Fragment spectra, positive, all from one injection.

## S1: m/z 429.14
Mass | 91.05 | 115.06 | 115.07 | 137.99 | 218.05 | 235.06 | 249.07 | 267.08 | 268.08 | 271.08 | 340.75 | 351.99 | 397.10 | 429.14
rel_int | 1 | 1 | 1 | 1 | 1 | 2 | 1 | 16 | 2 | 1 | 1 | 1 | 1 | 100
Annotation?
Likely formula C17H26O11 ([M+Na]+, ion C17H26NaO11+). Likely class: Prenol lipids. Retention 1.9 min.
Possible structures for C17H26O11 [M+Na]+ (probability): 10-Hydroxyloganin, COC(=O)C1=COC(OC2OC(CO)C(O)C(O)C2O)C2C1CC(O)C2CO, p=5%; 6beta-hydroxyloganin, COC(=O)C1=COC(OC2OC(CO)C(O)C(O)C2O)C2C(C)C(O)C(O)C12, p=5%; something else, p=90%

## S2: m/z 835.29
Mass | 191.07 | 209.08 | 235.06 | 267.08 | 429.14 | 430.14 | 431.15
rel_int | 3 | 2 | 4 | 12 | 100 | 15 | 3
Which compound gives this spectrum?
Best ion formula, uncertain: C34H52NaO22+. This scan alone may not settle the call. Retention 1.9 min.

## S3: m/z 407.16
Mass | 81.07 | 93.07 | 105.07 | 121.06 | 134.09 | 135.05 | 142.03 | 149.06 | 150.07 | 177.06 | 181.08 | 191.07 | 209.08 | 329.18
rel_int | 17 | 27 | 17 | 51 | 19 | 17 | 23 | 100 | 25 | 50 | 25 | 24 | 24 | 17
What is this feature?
Best ion formula, uncertain: C17H27O11+. Likely class: Prenol lipids. Retention 1.9 min.
Possible structures for C17H26O11 [M+H]+ (probability): Shanzhiside methyl ester, COC(=O)C1=COC(OC2OC(CO)C(O)C(O)C2O)C2C1C(O)CC2(C)O, p=16%; Ipolamiide, COC(=O)C1=COC(OC2OC(CO)C(O)C(O)C2O)C2C(C)(O)CCC12O, p=13%; COC(=O)C1=COC(OC2OC(CO)C(O)C(O)C2O)C2C(C)C(O)CC12O, p=5%; 5,9-epi-penstemoside, COC(=O)C1=COC(OC2OC(CO)C(O)C(O)C2O)C2C(C)CC(O)C12O, p=4%; COC(=O)C1=COC(OC2OC(CO)C(O)C(O)C2O)C2C1CCOC2(C)O, p=3%; something else, p=59%

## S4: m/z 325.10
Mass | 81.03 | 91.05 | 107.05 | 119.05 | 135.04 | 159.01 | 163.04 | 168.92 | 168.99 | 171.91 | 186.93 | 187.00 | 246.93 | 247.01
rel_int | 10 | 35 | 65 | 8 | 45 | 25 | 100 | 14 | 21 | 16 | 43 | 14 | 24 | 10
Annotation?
Best ion formula, uncertain: C15H17O8+. Retention 2.1 min.

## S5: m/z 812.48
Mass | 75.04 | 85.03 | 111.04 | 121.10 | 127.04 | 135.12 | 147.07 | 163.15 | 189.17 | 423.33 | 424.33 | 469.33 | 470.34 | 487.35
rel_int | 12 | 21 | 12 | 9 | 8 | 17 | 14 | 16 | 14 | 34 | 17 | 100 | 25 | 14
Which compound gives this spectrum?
[M+NH4]+ of C42H66O14; a weak lead is CC1CCC2(C(=O)O)CCC3(C(=O)O)C(=CCC4C5(C)CCC(OC6OC(C)C(O)C(OC7OC(CO)C(O)C(O)C7O)C6O)C(C)(C)C5CCC43C)C2C1C or something close to it. Likely class: Prenol lipids. Retention 3.1 min.
Possible structures for C42H66O14 [M+NH4]+ (probability): CC1CCC2(C(=O)O)CCC3(C(=O)O)C(=CCC4C5(C)CCC(OC6OC(C)C(O)C(OC7OC(CO)C(O)C(O)C7O)C6O)C(C)(C)C5CCC43C)C2C1C, p=66%; CC1CCC2(C(=O)O)CCC3(C(=O)O)C(=CCC4C5(C)CCC(OC6OC(C)C(OC7OC(CO)C(O)C(O)C7O)C(O)C6O)C(C)(C)C5CCC43C)C2C1C, p=8%; CC1CCC2(C(=O)O)CCC3(C(=O)O)C(=CCC4C5(C)CCC(OC6OC(CO)C(OC7OC(C)C(O)C(O)C7O)C(O)C6O)C(C)(C)C5CCC43C)C2C1C, p=4%; CC1CCC2(C(=O)O)CCC3(C(=O)O)C(=CCC4C5(C)CCC(OC6OC(C)C(O)C(O)C6OC6OC(CO)C(O)C(O)C6O)C(C)(C)C5CCC43C)C2C1C, p=4%; something else, p=18%

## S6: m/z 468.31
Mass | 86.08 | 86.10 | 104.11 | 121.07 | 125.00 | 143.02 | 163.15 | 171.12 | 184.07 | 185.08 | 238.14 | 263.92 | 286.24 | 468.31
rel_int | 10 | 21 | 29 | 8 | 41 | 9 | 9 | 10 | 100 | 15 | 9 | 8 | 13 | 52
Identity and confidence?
Best ion formula, uncertain: C22H47NO7P+. Retention 3.6 min.

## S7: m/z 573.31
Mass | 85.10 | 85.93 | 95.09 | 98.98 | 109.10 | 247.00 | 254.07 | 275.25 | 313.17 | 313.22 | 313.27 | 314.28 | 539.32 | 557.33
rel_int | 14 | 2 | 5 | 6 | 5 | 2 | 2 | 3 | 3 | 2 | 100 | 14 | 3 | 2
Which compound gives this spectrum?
Tentatively the lipid LPI 16:0 (C25H49O12P, [M+H]+). Retention 3.7 min.

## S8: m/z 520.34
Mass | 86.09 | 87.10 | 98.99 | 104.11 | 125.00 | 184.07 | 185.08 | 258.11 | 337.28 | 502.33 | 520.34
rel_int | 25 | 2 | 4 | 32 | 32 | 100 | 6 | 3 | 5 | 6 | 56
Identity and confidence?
Likely formula C26H50NO7P ([M+H]+, ion C26H51NO7P+). Likely class: Glycerophospholipids. Retention 3.7 min.

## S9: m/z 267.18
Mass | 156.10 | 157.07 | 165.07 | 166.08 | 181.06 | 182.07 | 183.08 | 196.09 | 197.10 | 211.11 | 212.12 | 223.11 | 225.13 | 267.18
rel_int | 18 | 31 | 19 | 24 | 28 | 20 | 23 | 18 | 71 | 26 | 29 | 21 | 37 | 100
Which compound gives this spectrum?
Best ion formula, uncertain: C19H23O+. Retention 4.2 min.

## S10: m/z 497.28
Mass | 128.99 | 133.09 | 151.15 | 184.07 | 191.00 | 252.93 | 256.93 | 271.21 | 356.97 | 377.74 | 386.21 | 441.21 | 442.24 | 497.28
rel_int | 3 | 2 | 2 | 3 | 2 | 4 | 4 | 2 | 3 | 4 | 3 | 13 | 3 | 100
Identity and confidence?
Best ion formula, uncertain: C28H43NaO4P+. Another ion of the same compound would help confirm this. Retention 4.8 min.

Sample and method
Mass spectrometer: Maxis II HD Bruker q-TOF
Run type: standard
Project: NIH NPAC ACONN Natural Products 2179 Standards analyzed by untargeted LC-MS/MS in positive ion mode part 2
